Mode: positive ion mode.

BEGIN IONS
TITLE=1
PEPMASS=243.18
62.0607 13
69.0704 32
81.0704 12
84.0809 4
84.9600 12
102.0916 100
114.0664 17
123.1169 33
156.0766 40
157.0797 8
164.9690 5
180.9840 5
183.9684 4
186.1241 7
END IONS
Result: Small ions: 156.0766 C6H10N3O2+, 114.0664 C4H8N3O+, 102.0916 C5H12NO+, 81.0704 C6H9+, 69.0704 C5H9+. No formula scored well. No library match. Observed at 1.2 min.

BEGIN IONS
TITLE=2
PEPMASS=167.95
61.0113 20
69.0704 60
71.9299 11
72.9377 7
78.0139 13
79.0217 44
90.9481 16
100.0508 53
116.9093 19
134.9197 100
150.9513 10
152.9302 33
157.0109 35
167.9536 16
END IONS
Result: Likely inorganic or metal-containing ion. Observed at 1.2 min.

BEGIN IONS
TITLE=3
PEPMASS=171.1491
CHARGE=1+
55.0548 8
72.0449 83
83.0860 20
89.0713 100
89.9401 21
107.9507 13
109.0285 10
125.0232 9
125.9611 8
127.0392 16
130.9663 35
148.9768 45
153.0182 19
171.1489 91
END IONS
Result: Small ions: 89.0713 C3H9N2O+, 83.0860 C6H11+, 72.0449 C3H6NO+. No formula scored well. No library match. Observed at 1.2 min.

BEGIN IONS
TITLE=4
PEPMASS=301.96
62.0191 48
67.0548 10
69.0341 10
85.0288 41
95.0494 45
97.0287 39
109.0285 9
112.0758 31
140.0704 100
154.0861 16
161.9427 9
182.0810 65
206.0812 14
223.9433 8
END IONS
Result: Likely inorganic or metal-containing ion. This scan alone may not settle the call. Observed at 1.2 min.

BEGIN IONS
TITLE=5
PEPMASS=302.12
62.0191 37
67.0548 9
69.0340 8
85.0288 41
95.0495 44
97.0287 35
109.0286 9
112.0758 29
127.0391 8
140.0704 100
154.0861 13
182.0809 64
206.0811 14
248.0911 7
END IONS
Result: Small ions: 140.0704 C7H10NO2+, 112.0758 C6H10NO+, 109.0286 C6H5O2+, 97.0287 C5H5O2+, 95.0495 C6H7O+, 85.0288 C4H5O2+, 69.0340 C4H5O+, 67.0548 C5H7+. No formula scored well. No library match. Observed at 1.2 min.

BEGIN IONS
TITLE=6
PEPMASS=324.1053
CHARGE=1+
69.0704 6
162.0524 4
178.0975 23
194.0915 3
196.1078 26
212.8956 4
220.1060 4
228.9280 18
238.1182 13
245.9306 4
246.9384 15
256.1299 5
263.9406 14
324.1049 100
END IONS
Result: Small ions: 69.0704 C5H9+. No formula scored well. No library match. Observed at 1.2 min.

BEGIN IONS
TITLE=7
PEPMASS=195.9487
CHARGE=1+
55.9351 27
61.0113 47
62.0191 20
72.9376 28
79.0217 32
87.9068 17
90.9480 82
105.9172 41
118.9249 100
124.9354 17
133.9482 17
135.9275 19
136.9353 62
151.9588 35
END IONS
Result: Likely inorganic or metal-containing ion. Observed at 1.2 min.

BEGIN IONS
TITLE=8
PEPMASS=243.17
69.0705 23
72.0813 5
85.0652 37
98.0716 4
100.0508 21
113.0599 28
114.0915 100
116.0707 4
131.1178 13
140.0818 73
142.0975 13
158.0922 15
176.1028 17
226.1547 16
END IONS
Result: Small ions: 131.1178 C6H15N2O+, 114.0915 C6H12NO+, 113.0599 C6H9O2+, 85.0652 C5H9O+, 69.0705 C5H9+. No formula scored well. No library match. Observed at 1.2 min.

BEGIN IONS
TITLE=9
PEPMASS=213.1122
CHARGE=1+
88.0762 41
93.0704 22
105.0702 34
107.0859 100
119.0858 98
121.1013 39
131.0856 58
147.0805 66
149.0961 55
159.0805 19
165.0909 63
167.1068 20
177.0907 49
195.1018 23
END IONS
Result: Small ions: 167.1068 C10H15O2+, 149.0961 C10H13O+, 119.0858 C9H11+, 107.0859 C8H11+, 105.0702 C8H9+, 93.0704 C7H9+, 88.0762 C4H10NO+. No formula scored well. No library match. Observed at 1.3 min.

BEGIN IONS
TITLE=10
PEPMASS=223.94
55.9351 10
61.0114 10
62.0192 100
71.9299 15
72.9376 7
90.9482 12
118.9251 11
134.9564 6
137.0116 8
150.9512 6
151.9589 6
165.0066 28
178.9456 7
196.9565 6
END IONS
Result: Likely inorganic or metal-containing ion. Observed at 1.3 min.

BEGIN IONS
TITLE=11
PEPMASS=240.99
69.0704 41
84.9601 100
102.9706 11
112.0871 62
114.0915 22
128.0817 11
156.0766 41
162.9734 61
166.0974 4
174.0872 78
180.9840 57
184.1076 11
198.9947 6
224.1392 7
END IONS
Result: Likely inorganic or metal-containing ion. This scan alone may not settle the call. Observed at 1.3 min.

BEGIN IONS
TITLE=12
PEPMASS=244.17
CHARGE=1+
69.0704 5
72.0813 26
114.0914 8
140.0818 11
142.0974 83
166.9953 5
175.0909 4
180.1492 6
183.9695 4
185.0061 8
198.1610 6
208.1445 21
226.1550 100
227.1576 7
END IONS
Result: Small ions: 114.0914 C6H12NO+, 72.0813 C4H10N+. No formula scored well. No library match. Observed at 1.3 min.

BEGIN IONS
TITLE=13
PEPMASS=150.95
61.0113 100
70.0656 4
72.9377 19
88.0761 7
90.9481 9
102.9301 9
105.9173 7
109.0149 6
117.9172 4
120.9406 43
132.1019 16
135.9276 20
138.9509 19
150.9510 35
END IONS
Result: Likely inorganic or metal-containing ion. This scan alone may not settle the call. Observed at 1.3 min.

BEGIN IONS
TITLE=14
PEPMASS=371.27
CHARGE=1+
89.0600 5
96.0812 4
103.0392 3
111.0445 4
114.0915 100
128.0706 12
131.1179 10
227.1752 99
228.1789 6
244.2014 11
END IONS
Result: Small ions: 131.1179 C6H15N2O+, 128.0706 C6H10NO2+, 114.0915 C6H12NO+, 89.0600 C4H9O2+. No formula scored well. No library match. Observed at 1.3 min.

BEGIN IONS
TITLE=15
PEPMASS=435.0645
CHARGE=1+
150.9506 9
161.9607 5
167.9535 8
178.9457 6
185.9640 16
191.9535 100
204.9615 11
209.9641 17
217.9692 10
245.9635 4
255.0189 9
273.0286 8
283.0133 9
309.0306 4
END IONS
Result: Likely inorganic or metal-containing ion. Observed at 1.4 min.

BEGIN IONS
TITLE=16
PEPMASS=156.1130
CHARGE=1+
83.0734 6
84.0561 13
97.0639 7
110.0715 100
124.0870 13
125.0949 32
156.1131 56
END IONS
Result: Small ions: 124.0870 C6H10N3+, 110.0715 C5H8N3+, 84.0561 C3H6N3+. No formula scored well. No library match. Observed at 1.4 min.

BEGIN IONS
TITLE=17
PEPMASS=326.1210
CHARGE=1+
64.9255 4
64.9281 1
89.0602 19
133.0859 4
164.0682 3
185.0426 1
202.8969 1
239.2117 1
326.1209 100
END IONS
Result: Small ions: 89.0602 C4H9O2+. No formula scored well. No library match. Observed at 1.4 min.

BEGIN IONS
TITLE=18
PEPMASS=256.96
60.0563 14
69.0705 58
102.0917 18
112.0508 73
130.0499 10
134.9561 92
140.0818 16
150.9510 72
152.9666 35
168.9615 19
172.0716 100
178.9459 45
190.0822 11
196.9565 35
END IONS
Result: Likely inorganic or metal-containing ion. This scan alone may not settle the call. Observed at 1.4 min.

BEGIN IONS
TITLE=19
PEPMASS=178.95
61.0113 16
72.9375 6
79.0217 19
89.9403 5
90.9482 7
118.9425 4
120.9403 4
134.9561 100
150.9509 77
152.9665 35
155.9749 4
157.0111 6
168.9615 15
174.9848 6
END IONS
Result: Likely inorganic or metal-containing ion. Observed at 1.4 min.

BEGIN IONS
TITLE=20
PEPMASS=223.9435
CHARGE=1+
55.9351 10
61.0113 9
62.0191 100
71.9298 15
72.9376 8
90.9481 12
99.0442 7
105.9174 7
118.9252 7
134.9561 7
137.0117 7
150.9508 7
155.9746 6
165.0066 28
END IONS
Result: Likely inorganic or metal-containing ion. Observed at 1.4 min.

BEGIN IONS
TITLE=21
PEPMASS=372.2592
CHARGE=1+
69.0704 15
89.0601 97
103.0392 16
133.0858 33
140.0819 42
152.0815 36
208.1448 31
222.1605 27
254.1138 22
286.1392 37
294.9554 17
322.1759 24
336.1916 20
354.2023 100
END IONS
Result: Small ions: 152.0815 C7H10N3O+, 140.0819 C6H10N3O+, 103.0392 C4H7O3+, 89.0601 C4H9O2+, 69.0704 C5H9+. No formula scored well. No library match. Observed at 1.4 min.

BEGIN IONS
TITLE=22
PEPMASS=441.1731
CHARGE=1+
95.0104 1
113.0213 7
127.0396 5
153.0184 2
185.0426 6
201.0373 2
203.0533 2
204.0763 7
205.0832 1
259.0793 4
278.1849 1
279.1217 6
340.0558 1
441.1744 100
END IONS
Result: Small ions: 127.0396 C6H7O3+. No formula scored well. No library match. Observed at 1.4 min.

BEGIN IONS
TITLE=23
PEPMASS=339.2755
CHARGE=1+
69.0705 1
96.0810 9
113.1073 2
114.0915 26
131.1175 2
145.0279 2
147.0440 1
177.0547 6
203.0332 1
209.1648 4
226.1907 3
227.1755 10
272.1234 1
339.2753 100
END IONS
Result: Small ions: 114.0915 C6H12NO+, 113.1073 C6H13N2+, 96.0810 C6H10N+. No formula scored well. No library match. Observed at 1.5 min.

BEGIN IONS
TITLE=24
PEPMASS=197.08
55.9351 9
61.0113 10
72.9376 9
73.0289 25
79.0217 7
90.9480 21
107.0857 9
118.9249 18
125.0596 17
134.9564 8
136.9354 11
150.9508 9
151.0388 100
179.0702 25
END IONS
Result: Small ions: 151.0388 C8H7O3+, 125.0596 C7H9O2+, 107.0857 C8H11+, 73.0289 C3H5O2+. No formula scored well. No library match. Observed at 1.5 min.

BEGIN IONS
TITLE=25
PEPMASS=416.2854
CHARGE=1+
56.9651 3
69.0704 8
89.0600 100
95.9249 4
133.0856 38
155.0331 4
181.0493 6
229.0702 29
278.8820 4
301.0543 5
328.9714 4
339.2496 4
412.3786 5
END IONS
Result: Small ions: 89.0600 C4H9O2+, 69.0704 C5H9+. No formula scored well. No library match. Observed at 1.5 min.

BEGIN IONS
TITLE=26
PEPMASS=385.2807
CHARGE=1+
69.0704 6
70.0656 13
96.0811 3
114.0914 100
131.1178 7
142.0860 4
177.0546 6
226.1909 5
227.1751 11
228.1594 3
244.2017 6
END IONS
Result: Small ions: 131.1178 C6H15N2O+, 114.0914 C6H12NO+, 70.0656 C4H8N+, 69.0704 C5H9+. No formula scored well. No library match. Observed at 1.5 min.

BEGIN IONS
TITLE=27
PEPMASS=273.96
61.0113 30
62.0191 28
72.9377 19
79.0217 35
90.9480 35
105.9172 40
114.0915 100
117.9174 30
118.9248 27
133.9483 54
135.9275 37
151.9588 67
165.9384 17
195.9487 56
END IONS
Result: Likely inorganic or metal-containing ion. Observed at 1.6 min.

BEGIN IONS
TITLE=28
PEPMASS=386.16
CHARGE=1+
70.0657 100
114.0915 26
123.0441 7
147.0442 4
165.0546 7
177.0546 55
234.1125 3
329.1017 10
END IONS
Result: Small ions: 123.0441 C7H7O2+, 114.0915 C6H12NO+, 70.0657 C4H8N+. No formula scored well. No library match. Observed at 1.6 min.

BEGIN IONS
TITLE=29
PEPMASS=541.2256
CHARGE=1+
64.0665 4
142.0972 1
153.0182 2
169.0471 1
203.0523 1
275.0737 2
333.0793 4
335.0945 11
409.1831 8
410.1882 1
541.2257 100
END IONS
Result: No formula scored well. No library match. Observed at 1.6 min.

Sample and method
Organism: Euphorbiaceae
Instrument: Q-Exactive Plus
Preparation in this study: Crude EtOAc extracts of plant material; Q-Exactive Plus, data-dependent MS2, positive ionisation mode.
Material: plant crude extract
Method: Q-Exactive Plus, ddMS2, positive mode
Extract: ethyl acetate
Setting: New Caledonia
Study: New Caledonian Euphorbiaceae part1
Keywords: euphorbiaceae, new-caledonia
Repository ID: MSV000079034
